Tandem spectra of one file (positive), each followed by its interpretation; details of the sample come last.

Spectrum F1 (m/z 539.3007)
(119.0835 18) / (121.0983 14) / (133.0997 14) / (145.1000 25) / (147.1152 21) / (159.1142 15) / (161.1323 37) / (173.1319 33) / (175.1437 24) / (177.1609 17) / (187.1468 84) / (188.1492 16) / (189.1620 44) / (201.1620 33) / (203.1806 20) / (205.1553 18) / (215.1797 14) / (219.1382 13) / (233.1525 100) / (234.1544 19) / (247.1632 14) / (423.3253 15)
Likely formula C27H48O7S ([M+Na]+, ion C27H48NaO7S+). Likely class: Steroids and steroid derivatives. A better scan would help confirm this. It comes off at 296 s.

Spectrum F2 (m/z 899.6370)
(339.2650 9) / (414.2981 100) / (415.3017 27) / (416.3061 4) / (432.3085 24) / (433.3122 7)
Composition C52H87N2O10+; not identified further. A better scan would help confirm this. It comes off at 302 s.
Candidates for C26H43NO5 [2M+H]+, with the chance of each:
- glycodeoxycholic acid, CC(CCC(=O)NCC(=O)O)C1CCC2C3CCC4CC(O)CCC4(C)C3CC(O)C12C (0.30)
- Glycoursodeoxycholic acid, CC(CCC(=O)NCC(=O)O)C1CCC2C3C(O)CC4CC(O)CCC4(C)C3CCC12C (0.26)
- Glycohyodeoxycholic acid, CC(CCC(=O)NCC(=O)O)C1CCC2C3CC(O)C4CC(O)CCC4(C)C3CCC12C (0.04)
- other (0.40)

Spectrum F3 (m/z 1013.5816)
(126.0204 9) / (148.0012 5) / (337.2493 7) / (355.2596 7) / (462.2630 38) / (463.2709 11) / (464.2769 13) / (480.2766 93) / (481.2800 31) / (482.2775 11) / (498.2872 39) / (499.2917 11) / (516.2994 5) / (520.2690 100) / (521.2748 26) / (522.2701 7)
Best ion formula, uncertain: C52H89N2O13S2+. This ion alone may not settle the call. It comes off at 261 s.

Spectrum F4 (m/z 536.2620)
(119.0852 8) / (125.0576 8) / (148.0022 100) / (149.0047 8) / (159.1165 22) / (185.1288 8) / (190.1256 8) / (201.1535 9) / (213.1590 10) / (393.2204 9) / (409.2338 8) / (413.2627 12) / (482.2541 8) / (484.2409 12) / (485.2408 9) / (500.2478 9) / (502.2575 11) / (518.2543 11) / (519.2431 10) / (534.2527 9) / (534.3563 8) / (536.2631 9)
Losses from the precursor: H2O to 518.2543. Main product ions: 518.2543 C26H41NNaO6S+, 413.2627 C24H38NaO4+, 159.1165 C12H15+. Best ion formula, uncertain: C26H43NNaO7S+. Likely class: Steroids and steroid derivatives. It comes off at 231 s.

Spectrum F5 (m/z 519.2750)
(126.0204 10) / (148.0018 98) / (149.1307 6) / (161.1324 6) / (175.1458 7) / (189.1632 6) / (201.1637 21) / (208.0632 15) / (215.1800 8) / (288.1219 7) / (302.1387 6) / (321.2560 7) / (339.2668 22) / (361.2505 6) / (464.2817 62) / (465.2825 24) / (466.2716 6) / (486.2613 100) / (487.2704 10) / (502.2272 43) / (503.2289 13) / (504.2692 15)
Best ion formula, uncertain: C26H45O8S+. The selected precursor is its M+2 isotope peak. It comes off at 251 s.

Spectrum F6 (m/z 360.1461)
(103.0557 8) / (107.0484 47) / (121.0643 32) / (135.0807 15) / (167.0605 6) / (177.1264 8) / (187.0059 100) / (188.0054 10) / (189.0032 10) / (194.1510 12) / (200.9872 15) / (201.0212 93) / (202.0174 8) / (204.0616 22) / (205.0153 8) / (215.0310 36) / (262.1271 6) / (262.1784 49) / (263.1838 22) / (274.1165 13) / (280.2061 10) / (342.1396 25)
Best ion formula, uncertain: C16H26NO6S+. A better scan would help confirm this. It comes off at 210 s.

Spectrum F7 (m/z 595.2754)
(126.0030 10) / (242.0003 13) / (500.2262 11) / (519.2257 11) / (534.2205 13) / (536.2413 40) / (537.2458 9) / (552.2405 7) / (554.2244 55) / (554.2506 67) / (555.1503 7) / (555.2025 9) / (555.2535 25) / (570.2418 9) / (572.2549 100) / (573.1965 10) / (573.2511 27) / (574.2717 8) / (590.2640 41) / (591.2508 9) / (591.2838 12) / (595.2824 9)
Best ion formula, uncertain: C26H47N2O9S2+. This ion alone may not settle the call. Some main peaks are unassigned, so the spectrum may be mixed. It comes off at 237 s.

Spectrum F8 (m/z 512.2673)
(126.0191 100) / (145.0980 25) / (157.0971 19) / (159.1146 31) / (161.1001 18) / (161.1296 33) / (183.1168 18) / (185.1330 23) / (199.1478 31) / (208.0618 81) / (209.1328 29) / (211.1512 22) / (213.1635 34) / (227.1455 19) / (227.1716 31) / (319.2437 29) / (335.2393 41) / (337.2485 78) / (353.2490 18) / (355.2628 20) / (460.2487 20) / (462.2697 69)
Best ion formula, uncertain: C26H42NO7S+. It comes off at 235 s.

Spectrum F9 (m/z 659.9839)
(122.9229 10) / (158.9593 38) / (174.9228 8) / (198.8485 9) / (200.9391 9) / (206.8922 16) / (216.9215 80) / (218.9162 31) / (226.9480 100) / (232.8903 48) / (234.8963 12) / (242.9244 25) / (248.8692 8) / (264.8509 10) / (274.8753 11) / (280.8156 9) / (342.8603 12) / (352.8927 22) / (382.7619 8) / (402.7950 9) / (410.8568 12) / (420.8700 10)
Reads as inorganic or metal-containing ion. A better scan would help confirm this. It comes off at 14 s.

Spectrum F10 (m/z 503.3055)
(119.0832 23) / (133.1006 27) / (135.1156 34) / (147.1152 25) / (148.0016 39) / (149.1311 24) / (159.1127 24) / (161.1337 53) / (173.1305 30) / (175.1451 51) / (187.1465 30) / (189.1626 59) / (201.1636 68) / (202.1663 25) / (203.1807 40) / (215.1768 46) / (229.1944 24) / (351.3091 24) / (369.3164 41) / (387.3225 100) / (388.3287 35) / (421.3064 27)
Fragments: 369.3164 C23H45OS+, 201.1636 C15H21+, 189.1626 C14H21+, 187.1465 C14H19+, 161.1337 C12H17+, 135.1156 C10H15+. Likely formula C26H46O7S ([M+H]+, ion C26H47O7S+). Likely class: Steroids and steroid derivatives. It comes off at 312 s.
Candidates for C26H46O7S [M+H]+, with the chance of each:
- CCC1C(O)C2C3CCC(C(C)CCCOS(=O)(=O)O)C3(C)CC(O)C2C2(C)CCC(O)CC12 (0.19)
- CC(CCC(CCO)OS(=O)(=O)O)C1CCC2C3C(O)CC4CC(O)CCC4(C)C3CCC12C (in silico) (0.05)
- other (0.76)

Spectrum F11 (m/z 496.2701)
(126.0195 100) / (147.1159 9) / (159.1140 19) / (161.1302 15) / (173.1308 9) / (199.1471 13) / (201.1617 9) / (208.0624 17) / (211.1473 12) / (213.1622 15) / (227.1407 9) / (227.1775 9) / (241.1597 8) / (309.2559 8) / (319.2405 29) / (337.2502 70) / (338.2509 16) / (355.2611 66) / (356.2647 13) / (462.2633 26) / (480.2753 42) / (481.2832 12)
Fragments: 355.2611 C24H35O2+, 337.2502 C24H33O+, 126.0195 C5H4NO3+. Best ion formula, uncertain: C26H42NO6S+. It comes off at 259 s.

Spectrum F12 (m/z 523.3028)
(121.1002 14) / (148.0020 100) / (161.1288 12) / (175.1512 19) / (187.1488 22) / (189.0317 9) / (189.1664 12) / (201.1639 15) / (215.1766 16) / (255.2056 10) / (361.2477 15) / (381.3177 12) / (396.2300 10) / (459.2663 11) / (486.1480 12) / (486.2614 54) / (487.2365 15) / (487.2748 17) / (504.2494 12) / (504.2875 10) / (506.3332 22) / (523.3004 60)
Losses from the precursor: C6H10O5 to 361.2477. It comes off at 327 s.

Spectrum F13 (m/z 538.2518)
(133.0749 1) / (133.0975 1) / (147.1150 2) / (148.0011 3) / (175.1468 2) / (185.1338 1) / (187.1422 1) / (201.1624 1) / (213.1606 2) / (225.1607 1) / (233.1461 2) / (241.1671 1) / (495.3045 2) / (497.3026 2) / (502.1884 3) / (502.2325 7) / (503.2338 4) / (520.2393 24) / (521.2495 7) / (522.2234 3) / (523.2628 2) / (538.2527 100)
Losses from the precursor: H2O to 520.2393, 2 H2O to 502.2325. Ranked ion formulas (unconfirmed): C27H37N3NaO7+ (score 0.14, explains 79%). It comes off at 283 s.

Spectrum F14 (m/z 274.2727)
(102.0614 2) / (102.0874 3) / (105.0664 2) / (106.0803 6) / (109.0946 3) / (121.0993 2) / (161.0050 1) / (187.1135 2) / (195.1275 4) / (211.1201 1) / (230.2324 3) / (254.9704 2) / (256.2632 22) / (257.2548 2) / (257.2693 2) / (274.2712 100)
Losses from the precursor: H2O to 256.2632. Best ion formula, uncertain: C16H36NO2+. It comes off at 284 s.

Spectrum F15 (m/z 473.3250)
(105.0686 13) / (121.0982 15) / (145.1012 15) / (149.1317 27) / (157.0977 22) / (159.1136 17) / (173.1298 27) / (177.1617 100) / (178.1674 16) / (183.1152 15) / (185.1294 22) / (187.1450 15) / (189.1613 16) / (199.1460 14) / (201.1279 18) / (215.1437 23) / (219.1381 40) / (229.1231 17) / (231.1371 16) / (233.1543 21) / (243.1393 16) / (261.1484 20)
Assigned ions: 233.1543 C15H21O2+, 219.1381 C14H19O2+, 215.1437 C15H19O+, 149.1317 C11H17+. Composition C29H45O5+; not identified further. It comes off at 335 s.

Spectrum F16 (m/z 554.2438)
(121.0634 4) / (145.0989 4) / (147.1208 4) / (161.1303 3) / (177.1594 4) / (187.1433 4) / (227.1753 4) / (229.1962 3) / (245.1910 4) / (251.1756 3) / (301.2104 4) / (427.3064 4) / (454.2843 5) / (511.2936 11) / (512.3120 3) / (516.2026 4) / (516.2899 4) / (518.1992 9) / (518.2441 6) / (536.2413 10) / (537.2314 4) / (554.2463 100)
Best ion formula, uncertain: C29H36N3O8+. A better scan would help confirm this. It comes off at 258 s.

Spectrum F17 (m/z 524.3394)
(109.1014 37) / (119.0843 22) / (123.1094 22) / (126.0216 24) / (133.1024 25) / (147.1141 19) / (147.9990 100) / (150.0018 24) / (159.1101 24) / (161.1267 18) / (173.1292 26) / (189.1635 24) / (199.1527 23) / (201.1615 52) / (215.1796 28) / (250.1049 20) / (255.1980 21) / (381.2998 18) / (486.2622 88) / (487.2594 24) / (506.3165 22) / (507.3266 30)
Main product ions: 215.1796 C16H23+, 201.1615 C15H21+, 109.1014 C8H13+. Best ion formula, uncertain: C29H50NO5S+. It comes off at 325 s.

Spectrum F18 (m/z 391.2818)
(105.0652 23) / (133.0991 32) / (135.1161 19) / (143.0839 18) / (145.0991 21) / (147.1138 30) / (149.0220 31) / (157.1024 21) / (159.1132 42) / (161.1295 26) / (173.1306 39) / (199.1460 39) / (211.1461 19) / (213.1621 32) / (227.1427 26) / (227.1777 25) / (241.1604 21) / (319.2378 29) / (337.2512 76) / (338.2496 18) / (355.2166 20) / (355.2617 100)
Losses from the precursor: 2 H2O to 355.2617, 3 H2O to 337.2512. Likely formula C24H38O4 ([M+H]+, ion C24H39O4+). It comes off at 316 s.

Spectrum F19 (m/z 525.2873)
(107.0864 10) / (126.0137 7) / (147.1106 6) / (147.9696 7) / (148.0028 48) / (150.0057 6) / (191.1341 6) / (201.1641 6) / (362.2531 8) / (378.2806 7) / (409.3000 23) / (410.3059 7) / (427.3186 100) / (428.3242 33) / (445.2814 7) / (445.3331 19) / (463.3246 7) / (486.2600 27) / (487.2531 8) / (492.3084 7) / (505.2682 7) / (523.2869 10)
Losses from the precursor: SO3 to 445.3331. Likely formula C26H46O7S ([M+Na]+, ion C26H46NaO7S+). A better scan would help confirm this. It comes off at 313 s.

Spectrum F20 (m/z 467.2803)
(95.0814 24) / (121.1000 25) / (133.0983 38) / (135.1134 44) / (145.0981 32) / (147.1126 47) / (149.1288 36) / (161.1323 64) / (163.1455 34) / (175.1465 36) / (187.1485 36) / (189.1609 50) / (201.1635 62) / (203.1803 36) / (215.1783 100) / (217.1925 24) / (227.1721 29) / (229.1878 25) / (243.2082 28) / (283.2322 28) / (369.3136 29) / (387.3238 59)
Peaks explained: 215.1783 C16H23+, 201.1635 C15H21+, 175.1465 C13H19+, 161.1323 C12H17+. Best ion formula, uncertain: C29H39O5+. Some main peaks are unassigned, so the spectrum may be mixed. It comes off at 312 s.

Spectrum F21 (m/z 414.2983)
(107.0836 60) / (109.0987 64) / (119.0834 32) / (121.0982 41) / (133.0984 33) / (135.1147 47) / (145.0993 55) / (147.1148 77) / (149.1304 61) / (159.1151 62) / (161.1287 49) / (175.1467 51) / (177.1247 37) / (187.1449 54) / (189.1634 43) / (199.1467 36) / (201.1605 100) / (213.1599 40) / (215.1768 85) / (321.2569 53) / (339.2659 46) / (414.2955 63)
Losses from the precursor: C2H5NO2 to 339.2659. Composition C26H40NO3+; not identified further. A better scan would help confirm this. Some main peaks are unassigned, so the spectrum may be mixed. It comes off at 303 s.

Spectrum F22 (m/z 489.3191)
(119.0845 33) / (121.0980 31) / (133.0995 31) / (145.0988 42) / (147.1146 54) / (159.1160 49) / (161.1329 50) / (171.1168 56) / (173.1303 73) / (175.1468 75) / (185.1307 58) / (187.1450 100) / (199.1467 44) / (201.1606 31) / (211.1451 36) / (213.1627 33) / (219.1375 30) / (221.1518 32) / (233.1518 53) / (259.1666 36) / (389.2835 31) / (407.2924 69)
Main product ions: 407.2924 C28H39O2+, 233.1518 C15H21O2+, 185.1307 C14H17+, 175.1468 C13H19+, 171.1168 C13H15+, 161.1329 C12H17+. Likely formula C29H44O6 ([M+H]+, ion C29H45O6+). It comes off at 297 s.
Candidates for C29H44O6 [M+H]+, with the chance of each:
- CC1(C)CCC2(C(=O)O)CCC3=C(CCC4C3(C)CCC3C4(C)CC(O)C(O)C3(C)C(=O)O)C2C1 (0.16)
- other (0.84)

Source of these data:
Source given for the study: animalia
Mass spectrometer: maXis
Preparation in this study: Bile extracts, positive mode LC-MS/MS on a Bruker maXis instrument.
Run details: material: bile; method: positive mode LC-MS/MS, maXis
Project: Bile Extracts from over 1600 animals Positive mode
Keywords: Bile Acids, Animals, Bile Salts
